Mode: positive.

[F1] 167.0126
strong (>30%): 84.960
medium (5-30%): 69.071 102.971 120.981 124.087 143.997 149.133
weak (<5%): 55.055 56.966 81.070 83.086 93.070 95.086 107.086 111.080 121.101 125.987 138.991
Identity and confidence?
Reads as inorganic or metal-containing ion. Confidence 0.80. RT 389 s.

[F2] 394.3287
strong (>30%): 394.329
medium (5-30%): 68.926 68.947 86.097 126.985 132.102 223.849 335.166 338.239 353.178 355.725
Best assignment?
Ion formula probably C22H45NNaO3+. Another ion of the same compound would help confirm this. RT 397 s.

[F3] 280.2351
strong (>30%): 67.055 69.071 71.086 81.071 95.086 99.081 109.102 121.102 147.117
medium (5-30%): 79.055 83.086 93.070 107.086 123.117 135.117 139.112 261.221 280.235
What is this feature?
Ion formula probably C18H31O2+. What was isolated is the M+1 isotope of that ion. Confidence 0.87. RT 409 s.

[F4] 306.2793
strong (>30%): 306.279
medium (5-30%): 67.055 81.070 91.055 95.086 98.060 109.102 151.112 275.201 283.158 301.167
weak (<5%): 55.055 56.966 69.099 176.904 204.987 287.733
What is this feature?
The ion is C20H36NO+. A better scan would help confirm this. Confidence 0.97. RT 419 s.
Peak formulas, by exact mass: 55.055 C4H7+; 67.055 C5H7+; 81.070 C6H9+; 91.055 C7H7+; 95.086 C7H11+; 98.060 C5H8NO+; 109.102 C8H13+; 151.112 C10H15O+; 306.279 C20H36NO+ precursor

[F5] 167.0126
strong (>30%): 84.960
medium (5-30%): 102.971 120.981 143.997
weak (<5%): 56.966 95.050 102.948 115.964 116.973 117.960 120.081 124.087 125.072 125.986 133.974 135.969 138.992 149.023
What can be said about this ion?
Reads as inorganic or metal-containing ion. Confidence 0.80. RT 422 s.

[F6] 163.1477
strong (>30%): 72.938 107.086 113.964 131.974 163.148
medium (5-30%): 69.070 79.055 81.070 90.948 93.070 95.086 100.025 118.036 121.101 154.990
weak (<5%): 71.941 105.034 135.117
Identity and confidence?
The ion is C12H19+. A better scan would help confirm this. Much of the strong signal is not assigned to this ion. RT 428 s.

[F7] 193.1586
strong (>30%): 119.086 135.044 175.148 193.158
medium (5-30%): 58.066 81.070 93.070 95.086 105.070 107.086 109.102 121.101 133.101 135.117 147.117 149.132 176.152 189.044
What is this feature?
Likely formula C13H20O ([M+H]+, ion C13H21O+). Confidence 0.80. RT 386 s.
Peak formulas, by exact mass: 81.070 C6H9+; 93.070 C7H9+; 95.086 C7H11+; 105.070 C8H9+; 107.086 C8H11+; 109.102 C8H13+; 119.086 C9H11+; 121.101 C9H13+; 133.101 C10H13+; 135.117 C10H15+; 147.117 C11H15+; 149.132 C11H17+; 175.148 C13H19+; 193.158 C13H21O+ precursor

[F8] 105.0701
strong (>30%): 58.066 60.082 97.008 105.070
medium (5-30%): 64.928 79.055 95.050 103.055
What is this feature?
The ion is C8H9+. A better scan would help confirm this. RT 380 s.

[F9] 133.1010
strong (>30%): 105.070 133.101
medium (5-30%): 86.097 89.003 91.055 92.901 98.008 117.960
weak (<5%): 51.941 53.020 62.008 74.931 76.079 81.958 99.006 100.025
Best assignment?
Mass differences fit C2H4 to 105.070, C3H6 to 91.055. Low-mass fragments fit 105.070 C8H9+, 91.055 C7H7+. RT 427 s.

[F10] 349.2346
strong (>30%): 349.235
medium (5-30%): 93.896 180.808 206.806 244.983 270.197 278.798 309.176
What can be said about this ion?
Ion formula probably C19H34NaO4+. Another ion of the same compound would help confirm this. RT 383 s.

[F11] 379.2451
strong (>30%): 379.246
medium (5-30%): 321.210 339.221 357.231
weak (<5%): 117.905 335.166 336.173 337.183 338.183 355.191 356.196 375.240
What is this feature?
The ion is C20H36NaO5+. Another ion of the same compound would help confirm this. RT 418 s.

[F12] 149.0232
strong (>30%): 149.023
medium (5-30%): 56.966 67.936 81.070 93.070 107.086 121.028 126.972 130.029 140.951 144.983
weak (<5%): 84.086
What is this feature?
Ion formula probably C8H5O3+. RT 433 s.

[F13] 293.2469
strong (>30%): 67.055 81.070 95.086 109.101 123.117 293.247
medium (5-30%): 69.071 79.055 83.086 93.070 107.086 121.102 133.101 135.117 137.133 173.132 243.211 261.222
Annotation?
A weak lead: FA 18:3 methyl ester, C19H32O2, [M+H]+. Confidence 0.58. RT 430 s.
Peak formulas, by exact mass: 67.055 C5H7+; 69.071 C5H9+; 79.055 C6H7+; 81.070 C6H9+; 83.086 C6H11+; 93.070 C7H9+; 95.086 C7H11+; 107.086 C8H11+; 109.101 C8H13+; 121.102 C9H13+; 123.117 C9H15+; 133.101 C10H13+; 135.117 C10H15+; 137.133 C10H17+; 243.211 C18H27+; 261.222 C18H29O+; 293.247 C19H33O2+ precursor

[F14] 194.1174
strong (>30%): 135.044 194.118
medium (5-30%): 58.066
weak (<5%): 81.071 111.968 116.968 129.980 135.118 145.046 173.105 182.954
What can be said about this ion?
[M]+ of C11H16NO2; best candidate, uncertain: (4-carboxyphenyl)methyl-trimethylazanium, C[N+](C)(C)Cc1ccc(C(=O)O)cc1. Confidence 0.56. RT 407 s.
Peak formulas, by exact mass: 58.066 C3H8N+; 81.071 C6H9+; 135.044 C8H7O2+; 135.118 C10H15+; 194.118 C11H16NO2+ precursor
Structure candidates for C11H16NO2 [M]+, most likely first: (4-carboxyphenyl)methyl-trimethylazanium, C[N+](C)(C)Cc1ccc(C(=O)O)cc1: 0.56; (3-carboxyphenyl)methyl-trimethylazanium, C[N+](C)(C)Cc1cccc(C(=O)O)c1: 0.06; other: 0.38

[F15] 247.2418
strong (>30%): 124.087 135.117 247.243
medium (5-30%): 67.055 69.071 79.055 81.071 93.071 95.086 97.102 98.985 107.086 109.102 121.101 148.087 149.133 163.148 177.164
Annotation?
The ion is C18H31+. Confidence 1.00. RT 412 s.
Peak formulas, by exact mass: 67.055 C5H7+; 69.071 C5H9+; 79.055 C6H7+; 81.071 C6H9+; 93.071 C7H9+; 95.086 C7H11+; 97.102 C7H13+; 107.086 C8H11+; 109.102 C8H13+; 121.101 C9H13+; 135.117 C10H15+; 149.133 C11H17+; 163.148 C12H19+; 177.164 C13H21+; 247.243 C18H31+ precursor
Structure candidates, most likely first: octadeca-7,9,12-trien-6-ol, CCCCCC=CCC=CC=CC(O)CCCCC as [M+H-H2O]+: 0.16; octadeca-9,12,15-trien-8-ol, CCC=CCC=CCC=CC(O)CCCCCCC as [M+H-H2O]+: 0.08; octadeca-3,6,9,12-tetraene, CCC=CCC=CCC=CCC=CCCCCC as [M+H]+: 0.06; other: 0.70

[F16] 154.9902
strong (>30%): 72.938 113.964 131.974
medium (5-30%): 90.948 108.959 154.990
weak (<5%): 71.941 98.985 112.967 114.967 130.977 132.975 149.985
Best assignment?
Reads as inorganic or metal-containing ion. Confidence 0.80. RT 407 s.

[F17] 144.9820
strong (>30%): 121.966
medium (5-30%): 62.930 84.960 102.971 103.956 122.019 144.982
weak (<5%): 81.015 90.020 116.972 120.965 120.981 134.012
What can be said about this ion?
Reads as inorganic or metal-containing ion. Confidence 0.80. RT 434 s.

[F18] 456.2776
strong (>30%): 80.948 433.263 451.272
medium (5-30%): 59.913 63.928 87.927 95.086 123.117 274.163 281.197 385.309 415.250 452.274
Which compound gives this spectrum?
Ion formula probably C22H43NNaO5S+. Another ion of the same compound would help confirm this. Much of the strong signal is not assigned to this ion. RT 403 s.

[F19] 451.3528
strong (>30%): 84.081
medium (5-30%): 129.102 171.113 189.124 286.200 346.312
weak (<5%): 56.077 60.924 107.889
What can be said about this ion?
Likely formula C26H46N2O4 ([M+H]+, ion C26H47N2O4+). Confidence 0.79. RT 407 s.
Peak formulas, by exact mass: 84.081 C5H10N+; 129.102 C6H13N2O+; 171.113 C8H15N2O2+; 189.124 C8H17N2O3+; 346.312 C23H40NO+

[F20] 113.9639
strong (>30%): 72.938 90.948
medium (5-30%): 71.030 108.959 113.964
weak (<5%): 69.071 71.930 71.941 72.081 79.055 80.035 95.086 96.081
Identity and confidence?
Likely iron adduct ion: FeC2H4NO+. Confidence 0.97. RT 392 s.

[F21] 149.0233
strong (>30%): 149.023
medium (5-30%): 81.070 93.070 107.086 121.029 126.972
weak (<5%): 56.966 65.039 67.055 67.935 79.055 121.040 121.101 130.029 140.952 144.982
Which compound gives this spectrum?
Ion formula probably C8H5O3+. RT 401 s.

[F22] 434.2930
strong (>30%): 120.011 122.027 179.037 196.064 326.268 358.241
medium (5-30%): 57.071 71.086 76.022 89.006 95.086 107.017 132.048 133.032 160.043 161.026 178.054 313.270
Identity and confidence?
[M+H]+ of C22H43NO5S; a weak lead is CCCCCCCCCCCCCCCC(=O)NC(CSCC(O)CO)C(=O)O or something close to it. Likely class: Carboxylic acids and derivatives. Confidence 0.50. RT 406 s.
Peak formulas, by exact mass: 57.071 C4H9+; 71.086 C5H11+; 76.022 C2H6NS+; 89.006 C3H5OS+; 95.086 C7H11+; 107.017 C3H7O2S+; 120.011 C3H6NO2S+; 122.027 C3H8NO2S+; 132.048 C5H10NOS+; 133.032 C5H9O2S+; 160.043 C6H10NO2S+; 161.026 C6H9O3S+; 178.054 C6H12NO3S+; 179.037 C6H11O4S+; 196.064 C6H14NO4S+; 358.241 C19H36NO3S+
Structure candidates for C22H43NO5S [M+H]+, most likely first: CCCCCCCCCCCCCCCC(=O)NC(CSCC(O)CO)C(=O)O: 0.50; CCCCCCCCCCCCCCCC(=O)NC(CSC(CO)CO)C(=O)O: 0.09; other: 0.41

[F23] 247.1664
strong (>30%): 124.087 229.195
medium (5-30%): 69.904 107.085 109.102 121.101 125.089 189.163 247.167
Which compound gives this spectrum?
The ion is C12H19N6+. A better scan would help confirm this. Confidence 0.96. RT 424 s.
Peak formulas, by exact mass: 107.085 C8H11+; 109.102 C8H13+; 124.087 C6H10N3+; 247.167 C12H19N6+ precursor

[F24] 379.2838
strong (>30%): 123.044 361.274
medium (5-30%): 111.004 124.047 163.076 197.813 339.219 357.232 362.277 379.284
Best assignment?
Likely formula C23H38O4 ([M+H]+, ion C23H39O4+). A better scan would help confirm this. Confidence 0.90. RT 412 s.
Peak formulas, by exact mass: 123.044 C7H7O2+; 163.076 C10H11O2+; 361.274 C23H37O3+; 379.284 C23H39O4+ precursor

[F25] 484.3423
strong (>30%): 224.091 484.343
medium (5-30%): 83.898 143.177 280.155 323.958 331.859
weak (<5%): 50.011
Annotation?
Candidate ion formulas, none certain: C30H46NO4+ (score 0.25, explains 43%). RT 395 s.

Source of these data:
Source: Rattus norvegicus
Acquired on: Q Exactive
Strain: Sprague Dawley
Treatment: control diet
Latitude and longitude as deposited: 42.06 N, 87.67 W
Method: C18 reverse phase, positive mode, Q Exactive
Extract: methanol-water methanol-water (1:1)
Time: time point 1
Material: feces
Study: ONR Primary - Stool and Plasma
Tags: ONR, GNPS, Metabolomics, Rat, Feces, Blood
